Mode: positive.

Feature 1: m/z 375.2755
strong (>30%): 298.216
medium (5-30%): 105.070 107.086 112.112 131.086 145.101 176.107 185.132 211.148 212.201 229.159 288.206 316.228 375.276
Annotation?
Tentative composition C21H35N4O2+. Confidence 0.68. tR 3.7 min.
Peak formulas, by exact mass: m/z 105.070 C8H9+; m/z 107.086 C8H11+; m/z 112.112 C7H14N+; m/z 131.086 C10H11+; m/z 145.101 C11H13+; m/z 176.107 C11H14NO+; m/z 185.132 C14H17+; m/z 211.148 C16H19+; m/z 212.201 C13H26NO+; m/z 229.159 C16H21O+; m/z 288.206 C17H26N3O+; m/z 298.216 C20H28NO+; m/z 316.228 C20H30NO2+; m/z 375.276 precursor
Possible structures for C21H34N4O2 [M+H]+ (probability): CC12CCC(=O)CC1CCC1C2CCC2(C)C(C=NN=C(N)N)CCC12O (0.10); none of these (0.90)

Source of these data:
Organism or sample type: Tunicata
Mass spectrometer: Q Exactive
Study design: Didemnid tunicates were collected around Algoa Bay, extracted for untargeted LC-MS/MS. The data were used for feature-based molecular networking and GNPS ion identity networking to explore natural products across tunicate species and sites.
Preparation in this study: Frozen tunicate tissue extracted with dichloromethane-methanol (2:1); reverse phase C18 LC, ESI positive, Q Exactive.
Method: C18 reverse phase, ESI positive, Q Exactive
Material: tunicate tissue
Extract: dichloromethane-methanol (2:1)
Strain: Didemnum sp 006 RSA SPN Brightorangecrust
Data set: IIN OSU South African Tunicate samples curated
